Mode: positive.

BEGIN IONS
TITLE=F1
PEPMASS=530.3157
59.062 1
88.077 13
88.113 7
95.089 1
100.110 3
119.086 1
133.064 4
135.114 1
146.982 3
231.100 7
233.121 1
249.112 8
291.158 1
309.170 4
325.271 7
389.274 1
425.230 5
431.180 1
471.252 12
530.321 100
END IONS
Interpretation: Fragments with one fitting formula: 119.086 C9H11+, 88.113 C5H14N+, 59.062 C2H7N2+. RT = 1.3 min

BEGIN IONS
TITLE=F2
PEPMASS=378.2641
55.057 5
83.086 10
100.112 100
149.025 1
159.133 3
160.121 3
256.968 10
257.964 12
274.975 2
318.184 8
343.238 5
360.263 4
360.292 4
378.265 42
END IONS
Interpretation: C22H36NO4+; most likely C22H35NO4 as [M+H]+. No structure assigned. Class: Benzene and substituted derivatives. RT = 1.6 min.
Possible structures for C22H35NO4 [M+H]+ (probability): CCCCCCCCOC(=O)c1ccccc1C(=O)OCCN(CC)CC, p=16%; other, p=84%
Peak assignments: m/z 83.086 C6H11+; m/z 100.112 C6H14N+; m/z 378.265 C22H36NO4+ (precursor)

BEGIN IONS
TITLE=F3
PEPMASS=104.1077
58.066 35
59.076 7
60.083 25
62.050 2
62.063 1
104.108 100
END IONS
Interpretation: [M]+ of C5H14NO, probably Choline, C[N+](C)(C)CCO. Class: Organonitrogen compounds. A better scan would help confirm this. RT = 1.6 min.
Possible structures for C5H14NO [M]+ (probability): Choline, C[N+](C)(C)CCO, p=84%; other, p=16%
Peak assignments: m/z 58.066 C3H8N+ dimethyliminium

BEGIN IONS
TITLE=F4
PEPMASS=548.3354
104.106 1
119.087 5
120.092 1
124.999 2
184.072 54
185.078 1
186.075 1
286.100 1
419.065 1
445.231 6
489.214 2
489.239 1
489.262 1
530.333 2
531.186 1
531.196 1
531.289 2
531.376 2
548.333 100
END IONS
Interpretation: Tentative composition C27H51NO8P+. RT = 1.4 min.
Peak assignments: m/z 119.087 C9H11+; m/z 124.999 C2H6O4P+; m/z 184.072 C5H15NO4P+; m/z 548.333 C27H51NO8P+ (precursor)

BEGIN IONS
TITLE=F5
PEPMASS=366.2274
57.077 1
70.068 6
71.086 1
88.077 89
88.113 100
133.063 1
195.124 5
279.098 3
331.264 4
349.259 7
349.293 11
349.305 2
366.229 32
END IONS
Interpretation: Tentative formulas, best first: C20H32NO5+, score 0.49. Fragments with one fitting formula: 88.113 C5H14N+, 88.077 C4H10NO+. RT = 1.6 min

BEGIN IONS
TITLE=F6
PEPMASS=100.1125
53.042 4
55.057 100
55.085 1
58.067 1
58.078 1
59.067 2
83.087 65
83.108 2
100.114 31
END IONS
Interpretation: The ion is C6H14N+. Much of the strong signal is not assigned to this ion. RT = 1.6 min

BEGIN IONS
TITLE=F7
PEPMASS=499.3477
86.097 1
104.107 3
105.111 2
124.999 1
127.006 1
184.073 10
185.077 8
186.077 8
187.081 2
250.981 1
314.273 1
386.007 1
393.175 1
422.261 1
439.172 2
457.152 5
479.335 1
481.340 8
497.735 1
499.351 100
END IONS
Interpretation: Mass differences fit H2O to 481.340. Fragments with one fitting formula: 104.107 C5H14NO+, 86.097 C5H12N+. RT = 1.7 min

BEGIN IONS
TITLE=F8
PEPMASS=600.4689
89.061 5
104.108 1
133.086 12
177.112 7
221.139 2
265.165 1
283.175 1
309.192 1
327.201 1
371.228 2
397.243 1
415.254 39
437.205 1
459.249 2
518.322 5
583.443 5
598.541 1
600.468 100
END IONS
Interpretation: [M+NH4]+ of C30H62O10; a weak lead is Polidocanol, CCCCCCCCCCCCOCCOCCOCCOCCOCCOCCOCCOCCOCCO or something close to it. Class: Organooxygen compounds. RT = 1.6 min.
Possible structures for C30H62O10 [M+NH4]+ (probability): Polidocanol, CCCCCCCCCCCCOCCOCCOCCOCCOCCOCCOCCOCCOCCO, p=66%; CCCCCCCCCCC(C)OCCOCCOCCOCCOCCOCCOCCOCCOCCO (in silico), p=3%; other, p=31%
Peak assignments: m/z 89.061 C4H9O2+; m/z 133.086 C6H13O3+; m/z 177.112 C8H17O4+; m/z 221.139 C10H21O5+; m/z 371.228 C16H35O9+; m/z 415.254 C18H39O10+; m/z 583.443 C30H63O10+; m/z 600.468 C30H66NO10+ (precursor)

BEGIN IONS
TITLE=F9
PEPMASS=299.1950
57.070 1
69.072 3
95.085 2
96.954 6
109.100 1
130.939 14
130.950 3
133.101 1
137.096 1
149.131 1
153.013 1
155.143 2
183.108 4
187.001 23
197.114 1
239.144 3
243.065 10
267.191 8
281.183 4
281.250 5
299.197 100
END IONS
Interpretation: Mass differences fit H2O to 281.183. Fragments with one fitting formula: 57.070 C4H9+. RT = 1.6 min

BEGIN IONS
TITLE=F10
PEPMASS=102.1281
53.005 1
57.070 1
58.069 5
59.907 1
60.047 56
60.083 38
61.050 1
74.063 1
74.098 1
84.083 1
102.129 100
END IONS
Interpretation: Tentative composition C6H16N+. RT = 1.6 min

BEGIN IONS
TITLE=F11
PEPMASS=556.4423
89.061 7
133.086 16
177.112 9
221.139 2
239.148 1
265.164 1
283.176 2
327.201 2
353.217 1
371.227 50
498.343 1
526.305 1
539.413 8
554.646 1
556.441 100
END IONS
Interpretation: Likely Octaethylene glycol monododecyl ether, CCCCCCCCCCCCOCCOCCOCCOCCOCCOCCOCCOCCO or a close isomer (C28H58O9, [M+NH4]+). Class: Organooxygen compounds. RT = 1.6 min.
Possible structures for C28H58O9 [M+NH4]+ (probability): Octaethylene glycol monododecyl ether, CCCCCCCCCCCCOCCOCCOCCOCCOCCOCCOCCOCCO, p=71%; other, p=29%
Peak assignments: m/z 89.061 C4H9O2+; m/z 133.086 C6H13O3+; m/z 177.112 C8H17O4+; m/z 221.139 C10H21O5+; m/z 283.176 C12H27O7+; m/z 327.201 C14H31O8+; m/z 371.227 C16H35O9+; m/z 539.413 C28H59O9+; m/z 556.441 C28H62NO9+ (precursor)

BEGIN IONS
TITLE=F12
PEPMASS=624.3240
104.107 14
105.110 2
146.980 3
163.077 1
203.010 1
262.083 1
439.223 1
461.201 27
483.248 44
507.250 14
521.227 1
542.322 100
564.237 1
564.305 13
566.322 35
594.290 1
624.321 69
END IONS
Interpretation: Mass differences fit C2H4O2 to 564.305. Fragments with one fitting formula: 104.107 C5H14NO+. RT = 1.3 min

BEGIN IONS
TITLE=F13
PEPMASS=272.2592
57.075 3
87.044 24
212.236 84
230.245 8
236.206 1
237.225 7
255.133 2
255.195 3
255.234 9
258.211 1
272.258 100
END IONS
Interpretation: Tentative formulas, best first: C16H34NO2+, score 0.71. The first would be C16H33NO2 as [M+H]+. If C16H34NO2+: fragment formulas: 212.236 C14H30N+, 87.044 C4H7O2+. RT = 1.4 min

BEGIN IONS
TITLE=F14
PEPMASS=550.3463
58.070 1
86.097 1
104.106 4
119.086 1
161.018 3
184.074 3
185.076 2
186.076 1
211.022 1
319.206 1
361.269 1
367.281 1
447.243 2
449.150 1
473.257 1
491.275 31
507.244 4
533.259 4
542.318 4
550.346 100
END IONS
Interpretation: Mass differences fit C3H9N to 491.275. Fragments with one fitting formula: 104.106 C5H14NO+. RT = 1.4 min

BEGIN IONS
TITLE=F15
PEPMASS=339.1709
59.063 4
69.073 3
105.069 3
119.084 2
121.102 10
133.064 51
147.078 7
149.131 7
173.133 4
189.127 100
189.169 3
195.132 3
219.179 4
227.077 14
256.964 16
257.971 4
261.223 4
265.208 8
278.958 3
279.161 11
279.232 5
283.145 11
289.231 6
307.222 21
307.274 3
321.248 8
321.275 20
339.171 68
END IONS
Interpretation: Tentative formulas, best first: C20H23N2O3+, score 0.51. The first would be C20H22N2O3 as [M+H]+. If C20H23N2O3+: assigned ions: 283.145 C17H19N2O2+, 189.127 C13H17O+, 133.064 C9H9O+, 121.102 C9H13+. RT = 1.5 min

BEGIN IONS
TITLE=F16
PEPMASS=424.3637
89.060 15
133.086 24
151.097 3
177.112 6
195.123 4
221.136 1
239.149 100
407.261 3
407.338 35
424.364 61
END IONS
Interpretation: Likely Laureth-5, CCCCCCCCCCCCOCCOCCOCCOCCOCCO or a close isomer (C22H46O6, [M+NH4]+). Class: Organooxygen compounds. RT = 1.6 min.
Possible structures for C22H46O6 [M+NH4]+ (probability): Laureth-5, CCCCCCCCCCCCOCCOCCOCCOCCOCCO, p=78%; CCCCCCCCCCC(C)OCCOCCOCCOCCOCCO, p=4%; other, p=18%
Peak assignments: m/z 239.149 C10H23O6+; m/z 407.338 C22H47O6+; m/z 424.364 C22H50NO6+ (precursor)

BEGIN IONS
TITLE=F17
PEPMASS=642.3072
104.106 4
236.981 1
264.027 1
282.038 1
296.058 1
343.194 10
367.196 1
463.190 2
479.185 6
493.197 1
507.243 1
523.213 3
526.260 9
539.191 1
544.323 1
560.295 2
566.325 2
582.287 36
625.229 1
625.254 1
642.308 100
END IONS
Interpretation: [2M+NH4]+ of C19H20O4; a weak lead is Benzyl butyl phthalate, CCCCOC(=O)c1ccccc1C(=O)OCc1ccccc1 or something close to it. Another ion of the same compound would help confirm this. RT = 1.3 min.
Peak assignments: m/z 104.106 C5H14NO+; m/z 463.190 C31H27O4+; m/z 479.185 C31H27O5+; m/z 523.213 C33H31O6+; m/z 526.260 C33H36NO5+; m/z 582.287 C36H40NO6+; m/z 642.308 C38H44NO8+ (precursor)

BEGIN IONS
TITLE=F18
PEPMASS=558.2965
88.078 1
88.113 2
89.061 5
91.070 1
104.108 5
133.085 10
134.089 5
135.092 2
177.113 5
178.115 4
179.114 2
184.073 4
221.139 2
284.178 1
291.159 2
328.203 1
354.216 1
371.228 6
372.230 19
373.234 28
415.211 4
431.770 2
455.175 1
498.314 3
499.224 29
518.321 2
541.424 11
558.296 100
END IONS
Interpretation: Tentative composition C26H50KNO7P+. Another ion of the same compound would help confirm this. RT = 1.6 min.
Peak assignments: m/z 88.113 C5H14N+; m/z 104.108 C5H14NO+; m/z 291.159 C17H23O4+; m/z 499.224 C23H41KO7P+; m/z 518.321 C26H49NO7P+; m/z 558.296 C26H50KNO7P+ (precursor)

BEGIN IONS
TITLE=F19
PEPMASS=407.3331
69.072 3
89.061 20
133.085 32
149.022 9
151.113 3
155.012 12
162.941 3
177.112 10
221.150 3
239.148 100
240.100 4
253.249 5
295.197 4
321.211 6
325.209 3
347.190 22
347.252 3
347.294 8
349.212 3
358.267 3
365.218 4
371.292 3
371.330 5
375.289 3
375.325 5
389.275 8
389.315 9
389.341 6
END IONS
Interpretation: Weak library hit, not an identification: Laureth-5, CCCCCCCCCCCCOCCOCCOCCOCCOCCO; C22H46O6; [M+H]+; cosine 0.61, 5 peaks. Tentative formulas, best first: C22H47O6+, score 0.20. Fragments with one fitting formula: 89.061 C4H9O2+. RT = 1.7 min

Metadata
Source: Ovis aries
Treatment: gestational BPA
Material: plasma
Dose: low
Dataset: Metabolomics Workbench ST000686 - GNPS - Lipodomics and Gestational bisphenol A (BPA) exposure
